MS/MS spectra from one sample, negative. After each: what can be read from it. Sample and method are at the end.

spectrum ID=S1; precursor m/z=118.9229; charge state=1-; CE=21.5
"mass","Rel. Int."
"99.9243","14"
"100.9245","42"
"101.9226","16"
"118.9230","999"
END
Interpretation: Likely inorganic or metal-containing ion. Estimated probability 0.80. Retention 7.8 min.

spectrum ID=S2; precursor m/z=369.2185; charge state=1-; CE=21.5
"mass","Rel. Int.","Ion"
"116.9272","670",""
"233.1651","804","C14H21N2O-"
"295.1811","999","C19H23N2O- (C3H6O2 lost)"
END
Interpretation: Ion formula probably C22H29N2O3-. This scan alone may not settle the call. Estimated probability 0.70. Retention 7.6 min.

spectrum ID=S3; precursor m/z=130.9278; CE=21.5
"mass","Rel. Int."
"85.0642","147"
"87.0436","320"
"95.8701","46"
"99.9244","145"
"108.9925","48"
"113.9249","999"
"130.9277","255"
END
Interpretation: Likely inorganic or metal-containing ion. Estimated probability 0.80. Retention 7.7 min.

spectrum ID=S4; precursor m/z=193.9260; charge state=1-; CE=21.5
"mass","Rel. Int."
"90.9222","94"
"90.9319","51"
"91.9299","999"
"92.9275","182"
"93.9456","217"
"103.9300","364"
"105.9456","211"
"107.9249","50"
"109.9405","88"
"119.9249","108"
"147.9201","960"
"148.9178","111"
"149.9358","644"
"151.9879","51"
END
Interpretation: Likely inorganic or metal-containing ion. Estimated probability 0.80. Retention 7.6 min.

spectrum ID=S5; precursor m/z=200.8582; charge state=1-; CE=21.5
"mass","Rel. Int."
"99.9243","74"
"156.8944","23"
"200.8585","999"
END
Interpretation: Likely inorganic or metal-containing ion. This scan alone may not settle the call. Estimated probability 0.78. Retention 7.6 min.

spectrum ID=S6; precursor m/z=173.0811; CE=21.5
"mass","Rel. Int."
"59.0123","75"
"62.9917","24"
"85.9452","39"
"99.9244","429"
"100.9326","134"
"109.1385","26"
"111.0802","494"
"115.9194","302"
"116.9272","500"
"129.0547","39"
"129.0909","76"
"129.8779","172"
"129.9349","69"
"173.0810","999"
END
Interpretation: Likely inorganic or metal-containing ion. Estimated probability 0.80. Retention 7.7 min.

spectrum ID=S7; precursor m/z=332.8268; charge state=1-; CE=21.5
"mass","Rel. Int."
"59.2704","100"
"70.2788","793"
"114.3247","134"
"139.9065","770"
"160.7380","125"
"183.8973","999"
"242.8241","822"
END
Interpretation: Likely inorganic or metal-containing ion. Estimated probability 0.80. Retention 7.7 min.

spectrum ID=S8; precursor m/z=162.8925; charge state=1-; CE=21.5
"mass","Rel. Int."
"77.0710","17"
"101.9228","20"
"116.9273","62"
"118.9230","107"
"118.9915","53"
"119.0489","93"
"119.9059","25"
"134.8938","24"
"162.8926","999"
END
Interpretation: Likely inorganic or metal-containing ion. This scan alone may not settle the call. Estimated probability 0.78. Retention 7.8 min.

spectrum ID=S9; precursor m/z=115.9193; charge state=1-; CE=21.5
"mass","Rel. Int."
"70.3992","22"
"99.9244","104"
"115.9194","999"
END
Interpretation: Likely inorganic or metal-containing ion. This scan alone may not settle the call. Estimated probability 0.78. Retention 7.7 min.

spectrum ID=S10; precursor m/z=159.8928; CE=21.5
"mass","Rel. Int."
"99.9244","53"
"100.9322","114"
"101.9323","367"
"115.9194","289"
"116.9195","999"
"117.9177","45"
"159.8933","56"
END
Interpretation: Likely inorganic or metal-containing ion. Estimated probability 0.80. The spectrum may be mixed. Retention 7.7 min.

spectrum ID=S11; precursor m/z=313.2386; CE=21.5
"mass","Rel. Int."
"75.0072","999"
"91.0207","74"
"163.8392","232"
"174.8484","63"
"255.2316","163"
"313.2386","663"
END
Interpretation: Ion C18H33O4-, likely [M-H]- of C18H34O4; structure open. Much of the strong signal is not assigned to this ion. Retention 7.7 min.

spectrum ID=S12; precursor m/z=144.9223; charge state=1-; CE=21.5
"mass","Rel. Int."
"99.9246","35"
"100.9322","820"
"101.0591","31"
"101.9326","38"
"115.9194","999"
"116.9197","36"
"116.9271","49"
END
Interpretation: Likely inorganic or metal-containing ion. Estimated probability 0.80. Retention 7.7 min.

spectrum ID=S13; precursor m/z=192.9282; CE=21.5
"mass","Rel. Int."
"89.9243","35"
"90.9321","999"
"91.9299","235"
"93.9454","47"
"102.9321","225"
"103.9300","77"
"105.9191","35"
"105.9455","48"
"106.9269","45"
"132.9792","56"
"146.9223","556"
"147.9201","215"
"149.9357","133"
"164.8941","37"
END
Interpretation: Likely inorganic or metal-containing ion. Estimated probability 0.80. Retention 7.8 min.

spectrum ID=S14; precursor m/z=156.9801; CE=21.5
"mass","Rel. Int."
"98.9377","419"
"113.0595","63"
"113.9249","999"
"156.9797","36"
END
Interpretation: Likely inorganic or metal-containing ion. Estimated probability 0.80. Retention 7.6 min.

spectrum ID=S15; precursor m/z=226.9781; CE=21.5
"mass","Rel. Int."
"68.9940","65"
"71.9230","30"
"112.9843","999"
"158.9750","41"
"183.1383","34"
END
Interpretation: Likely inorganic or metal-containing ion. This scan alone may not settle the call. Estimated probability 0.78. Retention 7.6 min.

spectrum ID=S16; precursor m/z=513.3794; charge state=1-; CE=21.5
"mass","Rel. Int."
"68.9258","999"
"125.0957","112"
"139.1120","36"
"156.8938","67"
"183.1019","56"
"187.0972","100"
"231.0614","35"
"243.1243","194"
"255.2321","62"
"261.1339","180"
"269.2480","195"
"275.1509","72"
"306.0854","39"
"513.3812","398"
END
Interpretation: The ion is C29H53O7-. This scan alone may not settle the call. Retention 7.7 min.

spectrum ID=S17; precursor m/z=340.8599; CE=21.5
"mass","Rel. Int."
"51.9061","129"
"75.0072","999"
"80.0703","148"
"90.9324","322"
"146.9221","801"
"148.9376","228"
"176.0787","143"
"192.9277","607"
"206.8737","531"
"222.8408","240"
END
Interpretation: Likely inorganic or metal-containing ion. Estimated probability 0.80. Retention 7.7 min.

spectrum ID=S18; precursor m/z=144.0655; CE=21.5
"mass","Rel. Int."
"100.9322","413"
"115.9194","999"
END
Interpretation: Likely inorganic or metal-containing ion. Estimated probability 0.80. Retention 7.8 min.

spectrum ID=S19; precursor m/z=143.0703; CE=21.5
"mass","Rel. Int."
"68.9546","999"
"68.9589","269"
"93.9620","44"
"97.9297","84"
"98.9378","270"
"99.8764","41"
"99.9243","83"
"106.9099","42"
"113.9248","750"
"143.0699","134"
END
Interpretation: Likely inorganic or metal-containing ion. This scan alone may not settle the call. Estimated probability 0.78. The spectrum may be mixed. Retention 7.8 min.

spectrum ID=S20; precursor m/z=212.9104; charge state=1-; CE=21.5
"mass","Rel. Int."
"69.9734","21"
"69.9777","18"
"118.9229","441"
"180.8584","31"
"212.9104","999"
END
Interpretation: Likely inorganic or metal-containing ion. Estimated probability 0.80. Retention 7.7 min.

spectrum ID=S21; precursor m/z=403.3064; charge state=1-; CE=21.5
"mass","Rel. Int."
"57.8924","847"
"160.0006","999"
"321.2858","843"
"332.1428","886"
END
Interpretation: Ion formula probably C22H43O6-. Retention 7.6 min.

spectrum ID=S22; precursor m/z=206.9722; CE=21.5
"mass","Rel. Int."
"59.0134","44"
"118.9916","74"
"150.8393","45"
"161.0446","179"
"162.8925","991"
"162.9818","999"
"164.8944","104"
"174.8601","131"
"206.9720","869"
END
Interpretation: Likely inorganic or metal-containing ion. Estimated probability 0.80. The spectrum may be mixed. Retention 7.8 min.

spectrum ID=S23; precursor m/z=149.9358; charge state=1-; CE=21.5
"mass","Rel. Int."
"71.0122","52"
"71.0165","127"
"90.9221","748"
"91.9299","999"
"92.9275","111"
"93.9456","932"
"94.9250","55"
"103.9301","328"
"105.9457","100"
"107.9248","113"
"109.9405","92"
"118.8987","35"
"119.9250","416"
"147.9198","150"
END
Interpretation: Likely inorganic or metal-containing ion. Estimated probability 0.80. Retention 7.7 min.

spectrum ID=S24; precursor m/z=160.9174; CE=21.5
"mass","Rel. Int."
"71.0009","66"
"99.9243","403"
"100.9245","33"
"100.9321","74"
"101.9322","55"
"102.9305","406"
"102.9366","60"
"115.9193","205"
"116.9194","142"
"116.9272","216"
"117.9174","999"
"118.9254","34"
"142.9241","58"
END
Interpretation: Likely inorganic or metal-containing ion. Estimated probability 0.80. The spectrum may be mixed. Retention 7.7 min.

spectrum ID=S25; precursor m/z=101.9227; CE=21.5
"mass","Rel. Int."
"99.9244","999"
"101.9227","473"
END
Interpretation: Likely inorganic or metal-containing ion. This scan alone may not settle the call. Estimated probability 0.78. The spectrum may be mixed. Retention 7.7 min.

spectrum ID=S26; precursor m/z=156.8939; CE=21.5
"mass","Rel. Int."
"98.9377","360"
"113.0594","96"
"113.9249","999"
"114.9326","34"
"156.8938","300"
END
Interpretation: Likely inorganic or metal-containing ion. Estimated probability 0.80. The spectrum may be mixed. Retention 7.8 min.

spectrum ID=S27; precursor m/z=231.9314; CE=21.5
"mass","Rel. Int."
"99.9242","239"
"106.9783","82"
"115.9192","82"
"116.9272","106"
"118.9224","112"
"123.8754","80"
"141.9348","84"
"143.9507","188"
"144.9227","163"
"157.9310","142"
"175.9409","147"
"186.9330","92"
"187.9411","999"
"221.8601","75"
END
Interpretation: Likely inorganic or metal-containing ion. Estimated probability 0.80. Retention 7.6 min.

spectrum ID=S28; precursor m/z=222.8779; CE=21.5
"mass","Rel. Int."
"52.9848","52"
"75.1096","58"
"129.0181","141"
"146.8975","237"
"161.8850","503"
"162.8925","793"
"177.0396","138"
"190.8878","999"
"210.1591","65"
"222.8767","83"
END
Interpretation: Likely inorganic or metal-containing ion. Estimated probability 0.80. Retention 7.7 min.

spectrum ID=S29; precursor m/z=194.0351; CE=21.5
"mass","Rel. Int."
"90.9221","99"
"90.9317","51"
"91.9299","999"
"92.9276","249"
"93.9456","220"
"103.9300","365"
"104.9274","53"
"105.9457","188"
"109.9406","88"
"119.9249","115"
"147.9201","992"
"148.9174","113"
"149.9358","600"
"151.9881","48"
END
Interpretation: Likely inorganic or metal-containing ion. Estimated probability 0.80. The spectrum may be mixed. Retention 7.7 min.

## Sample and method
Source: Solanum lycopersicum
Acquired on: Thermo Q Exactive Plus Orbitrap
Preparation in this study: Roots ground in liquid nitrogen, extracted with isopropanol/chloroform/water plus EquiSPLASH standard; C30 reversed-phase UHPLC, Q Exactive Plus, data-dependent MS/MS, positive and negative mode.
Strain: Moneymaker
Method: C30 reversed phase, negative mode
Material: roots
Treatment: control (no waterlogging)
Extract: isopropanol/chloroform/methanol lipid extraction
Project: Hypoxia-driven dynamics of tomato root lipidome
